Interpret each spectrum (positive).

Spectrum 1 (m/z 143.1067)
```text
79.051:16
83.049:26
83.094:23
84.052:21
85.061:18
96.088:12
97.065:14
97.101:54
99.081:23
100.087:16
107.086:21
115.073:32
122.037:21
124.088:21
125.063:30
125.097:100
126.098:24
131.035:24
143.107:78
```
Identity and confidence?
Ion formula C8H15O2+; adduct and structure open. RT 2.0 min.

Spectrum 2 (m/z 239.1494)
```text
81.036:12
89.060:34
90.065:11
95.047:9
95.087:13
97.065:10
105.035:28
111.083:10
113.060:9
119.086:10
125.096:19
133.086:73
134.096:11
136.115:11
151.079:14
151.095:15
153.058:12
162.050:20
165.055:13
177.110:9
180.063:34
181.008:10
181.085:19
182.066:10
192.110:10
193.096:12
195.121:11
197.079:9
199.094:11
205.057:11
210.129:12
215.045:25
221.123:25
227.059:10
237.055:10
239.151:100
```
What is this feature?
Fragments with one fitting formula: 134.096 C9H12N+, 89.060 C4H9O2+. RT 2.0 min.

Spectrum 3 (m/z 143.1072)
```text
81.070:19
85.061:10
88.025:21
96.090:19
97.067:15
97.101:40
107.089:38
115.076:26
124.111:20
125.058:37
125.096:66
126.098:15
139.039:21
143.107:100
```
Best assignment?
Ion formula C8H15O2+; adduct and structure open. This scan alone may not settle the call. RT 2.0 min.

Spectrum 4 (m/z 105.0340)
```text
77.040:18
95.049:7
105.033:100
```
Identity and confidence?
Ion formula probably C7H5O+. Possibly formed in the source. (p = 0.79). RT 2.0 min.
Fragment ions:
  77.040: C6H5+ (CO lost)
  105.033: C7H5O+ precursor

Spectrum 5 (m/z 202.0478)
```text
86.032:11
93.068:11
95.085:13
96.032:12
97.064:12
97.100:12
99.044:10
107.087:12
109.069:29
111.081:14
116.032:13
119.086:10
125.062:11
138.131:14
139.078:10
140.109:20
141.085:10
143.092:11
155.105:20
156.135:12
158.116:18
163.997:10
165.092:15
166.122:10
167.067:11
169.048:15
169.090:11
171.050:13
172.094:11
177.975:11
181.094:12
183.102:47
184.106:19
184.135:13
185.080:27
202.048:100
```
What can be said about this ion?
Ion formula probably C9H9NNaO3+. This ion alone may not settle the call. Much of the strong signal is not assigned to this ion. RT 2.0 min.

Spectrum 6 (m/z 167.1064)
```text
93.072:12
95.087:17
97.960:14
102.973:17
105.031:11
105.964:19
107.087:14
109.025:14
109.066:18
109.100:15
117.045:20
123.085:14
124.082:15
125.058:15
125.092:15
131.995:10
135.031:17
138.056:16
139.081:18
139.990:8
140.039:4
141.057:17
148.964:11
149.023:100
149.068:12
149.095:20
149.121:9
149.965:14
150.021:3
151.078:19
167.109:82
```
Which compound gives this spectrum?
Neutral losses: H2O to 149.095, C3H6 to 125.058. Fragments with one fitting formula: 109.066 C7H9O+. RT 2.0 min.

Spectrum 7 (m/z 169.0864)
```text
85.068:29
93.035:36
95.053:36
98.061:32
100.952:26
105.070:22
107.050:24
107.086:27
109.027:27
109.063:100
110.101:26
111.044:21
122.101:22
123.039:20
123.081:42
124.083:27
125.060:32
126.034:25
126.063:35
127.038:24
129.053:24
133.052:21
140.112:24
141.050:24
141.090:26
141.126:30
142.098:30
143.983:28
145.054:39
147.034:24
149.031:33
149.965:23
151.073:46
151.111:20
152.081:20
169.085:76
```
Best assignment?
Likely formula C9H12O3 ([M+H]+, ion C9H13O3+). RT 2.0 min.

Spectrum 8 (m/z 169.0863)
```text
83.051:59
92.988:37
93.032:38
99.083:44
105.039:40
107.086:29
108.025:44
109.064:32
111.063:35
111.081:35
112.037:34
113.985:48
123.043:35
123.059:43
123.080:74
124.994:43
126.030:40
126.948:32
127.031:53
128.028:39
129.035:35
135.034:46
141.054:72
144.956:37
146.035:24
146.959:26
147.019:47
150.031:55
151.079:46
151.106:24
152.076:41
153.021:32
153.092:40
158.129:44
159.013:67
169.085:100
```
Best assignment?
Likely formula C9H12O3 ([M+H]+, ion C9H13O3+). Much of the strong signal is not assigned to this ion. RT 1.9 min.

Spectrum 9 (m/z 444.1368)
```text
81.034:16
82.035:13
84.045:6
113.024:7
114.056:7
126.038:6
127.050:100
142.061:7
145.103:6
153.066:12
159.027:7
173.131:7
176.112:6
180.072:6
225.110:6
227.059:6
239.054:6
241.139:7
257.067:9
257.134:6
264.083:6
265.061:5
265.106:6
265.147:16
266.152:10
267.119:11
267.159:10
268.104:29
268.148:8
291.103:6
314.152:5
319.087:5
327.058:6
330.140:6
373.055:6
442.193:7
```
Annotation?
Likely formula C16H21N5O10 ([M+H]+, ion C16H22N5O10+). Class: Diazines. (p = 0.74). RT 2.0 min.
Fragment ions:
  81.034: C5H5O+
  84.045: C4H6NO+
  113.024: C5H5O3+
  114.056: C5H8NO2+
  127.050: C5H7N2O2+
  142.061: C5H8N3O2+
  153.066: C7H9N2O2+
  239.054: C11H11O6+
  257.067: C11H13O7+
  264.083: C8H14N3O7+
  267.159: C13H21N3O3+•
  268.104: C10H14N5O4+
  319.087: C10H15N4O8+
  330.140: C12H20N5O6+
Possible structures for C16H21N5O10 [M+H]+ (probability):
  Cc1cn(C2CC(N=[N+]=[N-])C(COC3OC(C(=O)O)C(O)C(O)C3O)O2)c(=O)[nH]c1=O (0.38)
  Cc1cn(C2CC(N=[N+]=[N-])C(COC(=O)C(O)C(O)C(O)C(O)C=O)O2)c(=O)[nH]c1=O (0.12)
  Cc1cn(C2CC(N=[N+]=[N-])C(C(O)C3OC(C(=O)O)C(O)C(O)C3O)O2)c(=O)[nH]c1=O (0.04)
  Cc1cn(C2CC(N=[N+]=[N-])C(CO)O2)c(=O)n(C2OC(C(=O)O)C(O)C(O)C2O)c1=O (in silico) (0.03)
  something else (0.43)

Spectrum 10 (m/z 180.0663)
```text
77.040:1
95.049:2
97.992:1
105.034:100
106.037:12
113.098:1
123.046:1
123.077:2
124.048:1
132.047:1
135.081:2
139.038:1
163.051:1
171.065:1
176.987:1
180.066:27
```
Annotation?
Ion formula C9H10NO3+; adduct and structure open. This scan alone may not settle the call. (p = 0.98). RT 1.9 min.
Fragment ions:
  105.034: C7H5O+ (C2H5NO2 lost)
  180.066: C9H10NO3+ precursor

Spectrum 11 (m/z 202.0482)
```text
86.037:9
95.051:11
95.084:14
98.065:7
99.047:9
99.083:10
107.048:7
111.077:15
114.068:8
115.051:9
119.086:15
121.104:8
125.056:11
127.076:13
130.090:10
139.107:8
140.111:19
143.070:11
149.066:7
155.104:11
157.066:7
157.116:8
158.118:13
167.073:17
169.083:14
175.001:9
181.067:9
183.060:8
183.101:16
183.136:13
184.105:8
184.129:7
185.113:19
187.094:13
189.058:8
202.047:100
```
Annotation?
Ion formula probably C9H9NNaO3+. This ion alone may not settle the call. Much of the strong signal is not assigned to this ion. RT 2.0 min.

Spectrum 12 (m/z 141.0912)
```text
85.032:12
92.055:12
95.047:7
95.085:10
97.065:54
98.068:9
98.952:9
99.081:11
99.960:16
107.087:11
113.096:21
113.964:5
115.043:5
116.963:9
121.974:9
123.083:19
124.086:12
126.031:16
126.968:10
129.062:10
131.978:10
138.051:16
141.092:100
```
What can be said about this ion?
Ion formula C8H13O2+; adduct and structure open. RT 1.9 min.

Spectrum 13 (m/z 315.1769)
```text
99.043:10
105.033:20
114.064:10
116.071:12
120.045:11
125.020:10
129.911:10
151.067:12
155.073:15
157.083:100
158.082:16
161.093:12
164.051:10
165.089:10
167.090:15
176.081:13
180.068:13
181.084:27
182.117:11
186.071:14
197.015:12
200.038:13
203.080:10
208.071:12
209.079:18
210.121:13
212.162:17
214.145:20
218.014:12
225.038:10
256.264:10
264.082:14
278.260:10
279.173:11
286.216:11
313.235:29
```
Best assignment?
No annotation. RT 1.9 min.

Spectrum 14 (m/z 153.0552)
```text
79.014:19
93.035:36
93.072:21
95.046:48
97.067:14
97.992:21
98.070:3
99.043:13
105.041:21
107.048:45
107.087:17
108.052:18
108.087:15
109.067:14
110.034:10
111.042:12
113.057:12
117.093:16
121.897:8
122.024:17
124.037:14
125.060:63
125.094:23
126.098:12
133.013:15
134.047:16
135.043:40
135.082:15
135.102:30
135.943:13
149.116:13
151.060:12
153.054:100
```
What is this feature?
Ion formula C8H9O3+; adduct and structure open. RT 1.9 min.

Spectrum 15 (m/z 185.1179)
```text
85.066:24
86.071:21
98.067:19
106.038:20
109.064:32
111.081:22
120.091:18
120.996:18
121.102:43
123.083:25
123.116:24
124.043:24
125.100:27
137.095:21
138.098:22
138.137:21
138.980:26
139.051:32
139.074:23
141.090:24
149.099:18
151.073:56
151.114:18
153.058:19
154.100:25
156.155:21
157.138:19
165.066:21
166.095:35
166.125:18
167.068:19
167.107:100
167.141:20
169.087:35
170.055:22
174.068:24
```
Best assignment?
Neutral losses: H2O to 167.107, CH2O2 + H2O to 121.102. Fragments with one fitting formula: 121.102 C9H13+, 111.081 C7H11O+, 85.066 C5H9O+. RT 2.0 min.

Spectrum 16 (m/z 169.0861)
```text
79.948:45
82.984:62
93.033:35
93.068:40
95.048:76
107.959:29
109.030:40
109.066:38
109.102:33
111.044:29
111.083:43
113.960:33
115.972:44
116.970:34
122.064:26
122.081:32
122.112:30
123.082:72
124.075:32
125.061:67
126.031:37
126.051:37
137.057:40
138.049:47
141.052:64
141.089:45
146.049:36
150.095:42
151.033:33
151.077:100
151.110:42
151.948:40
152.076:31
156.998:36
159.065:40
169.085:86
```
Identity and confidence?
Likely formula C9H12O3 ([M+H]+, ion C9H13O3+). Much of the strong signal is not assigned to this ion. RT 1.9 min.

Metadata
Listed for the study as a whole: Homo sapiens, environmental samples
Mass spectrometer: maXis
Preparation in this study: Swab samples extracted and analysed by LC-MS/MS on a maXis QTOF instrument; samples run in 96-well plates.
This injection: material: house floor surface
Study: Amazon skin and environmental samples
